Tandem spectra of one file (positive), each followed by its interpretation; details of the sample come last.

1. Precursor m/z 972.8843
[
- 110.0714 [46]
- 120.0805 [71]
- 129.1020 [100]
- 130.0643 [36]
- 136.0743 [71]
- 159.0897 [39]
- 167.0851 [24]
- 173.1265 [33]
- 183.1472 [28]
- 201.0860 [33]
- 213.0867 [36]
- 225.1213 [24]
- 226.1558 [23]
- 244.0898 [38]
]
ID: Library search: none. No formula scored well. Small ions: 130.0643 C9H8N+, 120.0805 C8H10N+. Often a marker: 130.0643 (indole methylene), 120.0805 (phenylalanine immonium); isomers are possible. Observed at 6.6 min.

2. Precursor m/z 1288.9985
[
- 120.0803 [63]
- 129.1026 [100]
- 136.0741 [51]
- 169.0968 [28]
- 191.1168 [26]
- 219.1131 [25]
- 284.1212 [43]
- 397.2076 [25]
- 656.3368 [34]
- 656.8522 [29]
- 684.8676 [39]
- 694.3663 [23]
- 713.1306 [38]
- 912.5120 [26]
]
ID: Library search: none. No formula scored well. Small ions: 120.0803 C8H10N+. Often a marker: 120.0803 (phenylalanine immonium); isomers are possible. Observed at 6.6 min.

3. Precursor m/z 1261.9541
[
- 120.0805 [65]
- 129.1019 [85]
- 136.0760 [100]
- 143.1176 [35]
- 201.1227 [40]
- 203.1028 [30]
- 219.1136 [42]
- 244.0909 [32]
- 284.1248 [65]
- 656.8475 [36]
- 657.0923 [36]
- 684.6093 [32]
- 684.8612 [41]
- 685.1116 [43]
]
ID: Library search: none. No formula scored well. Small ions: 136.0760 C8H10NO+, 120.0805 C8H10N+. Often a marker: 136.0760 (tyrosine immonium), 120.0805 (phenylalanine immonium); isomers are possible. Observed at 6.6 min.

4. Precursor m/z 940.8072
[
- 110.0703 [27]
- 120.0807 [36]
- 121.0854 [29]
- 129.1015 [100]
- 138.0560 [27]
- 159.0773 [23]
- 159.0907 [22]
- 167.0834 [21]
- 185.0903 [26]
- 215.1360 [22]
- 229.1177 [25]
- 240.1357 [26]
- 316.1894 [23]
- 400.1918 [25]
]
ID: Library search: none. No formula scored well. Small ions: 159.0907 C10H11N2+, 121.0854 C5H13O3+, 120.0807 C8H10N+. Often a marker: 159.0907 (tryptophan immonium), 120.0807 (phenylalanine immonium); isomers are possible. Observed at 6.6 min.

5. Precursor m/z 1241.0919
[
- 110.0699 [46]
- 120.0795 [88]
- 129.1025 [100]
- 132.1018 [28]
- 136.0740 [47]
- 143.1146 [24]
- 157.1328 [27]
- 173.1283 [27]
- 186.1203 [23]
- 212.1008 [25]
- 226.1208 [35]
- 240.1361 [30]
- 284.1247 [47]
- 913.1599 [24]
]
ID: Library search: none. No formula scored well. Observed at 6.6 min.

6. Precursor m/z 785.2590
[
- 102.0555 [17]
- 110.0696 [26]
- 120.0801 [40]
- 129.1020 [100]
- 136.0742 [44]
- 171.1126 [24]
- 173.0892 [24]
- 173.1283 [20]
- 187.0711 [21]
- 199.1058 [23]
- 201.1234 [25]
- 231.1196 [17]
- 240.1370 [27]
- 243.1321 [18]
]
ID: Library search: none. No formula scored well. Small ions: 120.0801 C8H10N+, 102.0555 C4H8NO2+. Often a marker: 120.0801 (phenylalanine immonium); isomers are possible. Observed at 6.7 min.

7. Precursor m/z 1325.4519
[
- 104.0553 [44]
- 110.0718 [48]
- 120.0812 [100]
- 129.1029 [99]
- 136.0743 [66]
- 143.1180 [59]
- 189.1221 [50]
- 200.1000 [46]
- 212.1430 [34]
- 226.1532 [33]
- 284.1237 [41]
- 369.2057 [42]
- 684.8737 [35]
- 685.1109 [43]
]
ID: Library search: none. No formula scored well. Small ions: 143.1180 C7H15N2O+, 120.0812 C8H10N+. Often a marker: 120.0812 (phenylalanine immonium); isomers are possible. Observed at 6.7 min.

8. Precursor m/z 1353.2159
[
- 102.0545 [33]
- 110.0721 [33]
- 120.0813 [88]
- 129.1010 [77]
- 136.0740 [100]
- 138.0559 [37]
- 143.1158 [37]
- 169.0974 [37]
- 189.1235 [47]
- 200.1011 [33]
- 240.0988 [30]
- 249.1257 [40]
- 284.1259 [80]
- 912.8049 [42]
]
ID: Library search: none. No formula scored well. Small ions: 120.0813 C8H10N+, 102.0545 C4H8NO2+. Often a marker: 120.0813 (phenylalanine immonium); isomers are possible. Observed at 6.7 min.

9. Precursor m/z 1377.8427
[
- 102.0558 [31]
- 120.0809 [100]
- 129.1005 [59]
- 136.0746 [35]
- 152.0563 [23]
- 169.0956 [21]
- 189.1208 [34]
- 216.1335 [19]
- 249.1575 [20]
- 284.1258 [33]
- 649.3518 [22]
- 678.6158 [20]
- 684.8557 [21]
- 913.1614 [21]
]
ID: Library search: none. No formula scored well. Small ions: 120.0809 C8H10N+. Often a marker: 120.0809 (phenylalanine immonium); isomers are possible. Observed at 6.7 min.

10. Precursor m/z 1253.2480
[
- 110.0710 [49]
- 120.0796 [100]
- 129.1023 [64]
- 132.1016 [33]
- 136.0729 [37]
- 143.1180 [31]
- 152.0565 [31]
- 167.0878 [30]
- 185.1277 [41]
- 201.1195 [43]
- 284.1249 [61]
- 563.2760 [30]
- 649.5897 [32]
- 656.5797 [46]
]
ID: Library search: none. No formula scored well. Small ions: 143.1180 C7H15N2O+. Observed at 6.7 min.

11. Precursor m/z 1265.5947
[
- 110.0704 [35] C5H8N3+
- 120.0800 [100] C8H10N+
- 129.1007 [84]
- 136.0741 [47]
- 183.1501 [28]
- 189.1219 [35] C8H17N2O3+
- 219.1136 [33]
- 231.0993 [38]
- 284.1234 [51]
- 397.2045 [31]
- 581.2908 [29]
- 649.8425 [30]
- 677.8619 [33]
- 785.1634 [31]
]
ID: Likely Physalaemin, CSCCC(NC(=O)C(CC(C)C)NC(=O)CNC(=O)C(Cc1ccc(O)cc1)NC(=O)C(Cc1ccccc1)NC(=O)C(CCCCN)NC(=O)C(CC(N)=O)NC(=O)C1CCCN1C(=O)C(CC(=O)O)NC(=O)C(C)NC(=O)C1CCC(=O)N1)C(N)=O or a close isomer (C58H84N14O16S, [M+H]+). Confidence 0.70. Observed at 6.7 min.
Ranked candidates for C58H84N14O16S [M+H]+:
- Physalaemin, CSCCC(NC(=O)C(CC(C)C)NC(=O)CNC(=O)C(Cc1ccc(O)cc1)NC(=O)C(Cc1ccccc1)NC(=O)C(CCCCN)NC(=O)C(CC(N)=O)NC(=O)C1CCCN1C(=O)C(CC(=O)O)NC(=O)C(C)NC(=O)C1CCC(=O)N1)C(N)=O, p=0.70
- something else, p=0.30

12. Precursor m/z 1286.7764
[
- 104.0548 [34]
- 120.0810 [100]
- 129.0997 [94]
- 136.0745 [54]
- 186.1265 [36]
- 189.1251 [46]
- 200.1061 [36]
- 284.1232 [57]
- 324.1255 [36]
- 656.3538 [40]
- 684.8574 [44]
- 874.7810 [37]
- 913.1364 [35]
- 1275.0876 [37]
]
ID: Ion formula probably C56H120NO30+. This ion alone may not settle the call. Observed at 6.7 min.

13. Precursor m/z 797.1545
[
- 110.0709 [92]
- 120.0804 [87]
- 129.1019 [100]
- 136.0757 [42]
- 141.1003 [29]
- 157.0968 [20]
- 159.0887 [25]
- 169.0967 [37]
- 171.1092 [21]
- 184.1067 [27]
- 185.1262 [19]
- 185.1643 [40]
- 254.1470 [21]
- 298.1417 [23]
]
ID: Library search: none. No formula scored well. Small ions: 136.0757 C8H10NO+, 120.0804 C8H10N+. Often a marker: 136.0757 (tyrosine immonium), 120.0804 (phenylalanine immonium); isomers are possible. Observed at 6.8 min.

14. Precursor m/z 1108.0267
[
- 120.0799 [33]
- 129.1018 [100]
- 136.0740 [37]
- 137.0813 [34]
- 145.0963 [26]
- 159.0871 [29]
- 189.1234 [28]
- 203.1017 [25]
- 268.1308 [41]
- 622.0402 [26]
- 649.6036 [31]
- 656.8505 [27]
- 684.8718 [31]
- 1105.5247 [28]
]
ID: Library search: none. No formula scored well. Small ions: 120.0799 C8H10N+. Often a marker: 120.0799 (phenylalanine immonium); isomers are possible. Observed at 6.8 min.

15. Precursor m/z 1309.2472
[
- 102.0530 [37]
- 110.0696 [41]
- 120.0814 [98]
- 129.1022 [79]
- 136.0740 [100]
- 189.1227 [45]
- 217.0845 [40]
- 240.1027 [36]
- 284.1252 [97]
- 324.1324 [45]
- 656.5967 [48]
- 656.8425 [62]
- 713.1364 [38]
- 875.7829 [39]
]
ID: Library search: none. No formula scored well. Small ions: 120.0814 C8H10N+. Often a marker: 120.0814 (phenylalanine immonium); isomers are possible. Observed at 6.8 min.

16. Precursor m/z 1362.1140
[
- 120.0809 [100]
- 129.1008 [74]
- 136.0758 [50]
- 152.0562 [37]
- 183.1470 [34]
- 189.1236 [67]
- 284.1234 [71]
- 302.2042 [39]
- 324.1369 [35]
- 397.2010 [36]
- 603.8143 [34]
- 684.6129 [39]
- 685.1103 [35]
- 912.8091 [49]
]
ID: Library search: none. No formula scored well. Small ions: 136.0758 C8H10NO+, 120.0809 C8H10N+. Often a marker: 136.0758 (tyrosine immonium), 120.0809 (phenylalanine immonium); isomers are possible. Observed at 6.8 min.

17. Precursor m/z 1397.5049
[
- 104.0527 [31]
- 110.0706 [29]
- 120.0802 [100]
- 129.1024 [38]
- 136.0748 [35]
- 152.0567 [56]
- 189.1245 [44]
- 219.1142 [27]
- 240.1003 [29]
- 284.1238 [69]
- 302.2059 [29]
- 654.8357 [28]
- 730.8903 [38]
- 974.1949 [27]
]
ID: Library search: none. No formula scored well. Small ions: 120.0802 C8H10N+. Often a marker: 120.0802 (phenylalanine immonium); isomers are possible. Observed at 6.8 min.

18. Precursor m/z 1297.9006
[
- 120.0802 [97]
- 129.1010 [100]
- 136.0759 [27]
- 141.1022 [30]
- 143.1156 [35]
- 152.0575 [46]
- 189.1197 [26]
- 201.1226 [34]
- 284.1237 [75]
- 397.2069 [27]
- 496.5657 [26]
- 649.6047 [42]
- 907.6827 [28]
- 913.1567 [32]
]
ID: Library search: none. No formula scored well. Small ions: 136.0759 C8H10NO+, 120.0802 C8H10N+. Often a marker: 136.0759 (tyrosine immonium), 120.0802 (phenylalanine immonium); isomers are possible. Observed at 6.8 min.

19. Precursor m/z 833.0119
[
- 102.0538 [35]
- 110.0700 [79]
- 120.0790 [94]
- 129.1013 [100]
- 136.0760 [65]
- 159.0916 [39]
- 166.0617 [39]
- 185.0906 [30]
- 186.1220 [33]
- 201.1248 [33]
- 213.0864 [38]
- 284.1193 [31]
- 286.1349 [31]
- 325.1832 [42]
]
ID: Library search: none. No formula scored well. Small ions: 136.0760 C8H10NO+, 102.0538 C4H8NO2+. Often a marker: 136.0760 (tyrosine immonium); isomers are possible. Observed at 6.9 min.

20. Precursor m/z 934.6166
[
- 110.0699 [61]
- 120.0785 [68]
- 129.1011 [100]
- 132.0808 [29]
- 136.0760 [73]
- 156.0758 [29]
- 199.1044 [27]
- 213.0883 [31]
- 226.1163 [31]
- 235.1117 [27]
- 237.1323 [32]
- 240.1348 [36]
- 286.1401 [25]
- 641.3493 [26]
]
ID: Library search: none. No formula scored well. Small ions: 136.0760 C8H10NO+, 132.0808 C9H10N+. Often a marker: 136.0760 (tyrosine immonium); isomers are possible. Observed at 6.9 min.

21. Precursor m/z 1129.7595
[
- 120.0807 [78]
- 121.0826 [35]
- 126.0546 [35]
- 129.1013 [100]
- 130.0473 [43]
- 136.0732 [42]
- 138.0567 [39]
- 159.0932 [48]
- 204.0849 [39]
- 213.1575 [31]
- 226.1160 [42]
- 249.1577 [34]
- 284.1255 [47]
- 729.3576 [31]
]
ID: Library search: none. No formula scored well. Small ions: 120.0807 C8H10N+. Often a marker: 120.0807 (phenylalanine immonium); isomers are possible. Observed at 6.9 min.

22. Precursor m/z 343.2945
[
- 59.0135 [8] C2H3O2+
- 95.0868 [7]
- 105.0106 [6]
- 105.0351 [10]
- 123.1156 [6] C9H15+
- 136.9302 [9]
- 163.1474 [6] C12H19+
- 163.9889 [6]
- 164.1518 [7]
- 183.1742 [11] C12H23O+
- 196.0376 [7]
- 240.2311 [100] C15H30NO+
- 241.2339 [24]
- 300.9050 [7]
]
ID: Ion formula probably C19H39N2O3+. Likely class: Carboxylic acids and derivatives. Confidence 0.89. Observed at 6.9 min.

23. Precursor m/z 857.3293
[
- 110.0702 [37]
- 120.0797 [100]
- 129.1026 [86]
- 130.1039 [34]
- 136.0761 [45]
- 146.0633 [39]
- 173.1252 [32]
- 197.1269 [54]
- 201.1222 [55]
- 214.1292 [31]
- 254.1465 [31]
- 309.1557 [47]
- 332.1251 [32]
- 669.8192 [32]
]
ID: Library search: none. No formula scored well. Small ions: 136.0761 C8H10NO+. Often a marker: 136.0761 (tyrosine immonium); isomers are possible. Observed at 6.9 min.

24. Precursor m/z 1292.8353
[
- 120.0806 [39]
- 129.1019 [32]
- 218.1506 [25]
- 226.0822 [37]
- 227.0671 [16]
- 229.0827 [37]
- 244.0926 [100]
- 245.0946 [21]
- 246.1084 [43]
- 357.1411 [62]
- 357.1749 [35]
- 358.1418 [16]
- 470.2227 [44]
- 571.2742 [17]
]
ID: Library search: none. No formula scored well. Small ions: 120.0806 C8H10N+. Often a marker: 120.0806 (phenylalanine immonium); isomers are possible. Observed at 7.0 min.

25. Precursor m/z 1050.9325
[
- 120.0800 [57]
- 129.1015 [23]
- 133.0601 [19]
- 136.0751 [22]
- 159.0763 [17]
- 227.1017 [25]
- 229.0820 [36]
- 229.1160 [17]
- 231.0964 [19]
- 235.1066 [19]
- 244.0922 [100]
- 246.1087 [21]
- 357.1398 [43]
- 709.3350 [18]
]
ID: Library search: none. No formula scored well. Small ions: 120.0800 C8H10N+. Often a marker: 120.0800 (phenylalanine immonium); isomers are possible. Observed at 7.0 min.

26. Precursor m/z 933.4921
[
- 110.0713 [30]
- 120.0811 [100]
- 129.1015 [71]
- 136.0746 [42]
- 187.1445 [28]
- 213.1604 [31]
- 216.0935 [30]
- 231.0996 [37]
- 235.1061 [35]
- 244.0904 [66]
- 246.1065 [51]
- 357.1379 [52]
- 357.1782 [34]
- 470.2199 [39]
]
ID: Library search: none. No formula scored well. Small ions: 120.0811 C8H10N+. Often a marker: 120.0811 (phenylalanine immonium); isomers are possible. Observed at 7.1 min.

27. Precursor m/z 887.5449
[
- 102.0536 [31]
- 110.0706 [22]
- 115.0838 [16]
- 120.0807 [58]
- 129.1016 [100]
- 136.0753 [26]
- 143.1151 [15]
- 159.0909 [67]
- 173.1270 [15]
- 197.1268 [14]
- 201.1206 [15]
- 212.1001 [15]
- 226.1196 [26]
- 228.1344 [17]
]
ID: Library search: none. No formula scored well. Small ions: 159.0909 C10H11N2+, 120.0807 C8H10N+, 102.0536 C4H8NO2+. Often a marker: 159.0909 (tryptophan immonium), 120.0807 (phenylalanine immonium); isomers are possible. Observed at 7.1 min.

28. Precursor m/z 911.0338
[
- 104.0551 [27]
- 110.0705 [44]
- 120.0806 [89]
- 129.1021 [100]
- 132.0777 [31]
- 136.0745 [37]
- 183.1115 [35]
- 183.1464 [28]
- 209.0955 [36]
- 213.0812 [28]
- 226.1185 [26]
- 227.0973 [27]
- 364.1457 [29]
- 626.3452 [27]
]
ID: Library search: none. No formula scored well. Small ions: 120.0806 C8H10N+. Often a marker: 120.0806 (phenylalanine immonium); isomers are possible. Observed at 7.2 min.

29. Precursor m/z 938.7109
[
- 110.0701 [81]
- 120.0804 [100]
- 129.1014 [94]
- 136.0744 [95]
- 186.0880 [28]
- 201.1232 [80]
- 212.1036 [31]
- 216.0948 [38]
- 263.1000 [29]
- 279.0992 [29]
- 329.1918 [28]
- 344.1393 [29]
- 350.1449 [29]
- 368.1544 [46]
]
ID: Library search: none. No formula scored well. Small ions: 120.0804 C8H10N+. Often a marker: 120.0804 (phenylalanine immonium); isomers are possible. Observed at 7.2 min.

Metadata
Organism or sample type: Homo sapiens
Acquired on: maXis
Preparation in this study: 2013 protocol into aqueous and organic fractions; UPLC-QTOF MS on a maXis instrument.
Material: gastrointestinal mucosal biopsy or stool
Method: aqueous extract, maXis
Data set: Human dataset
Accession: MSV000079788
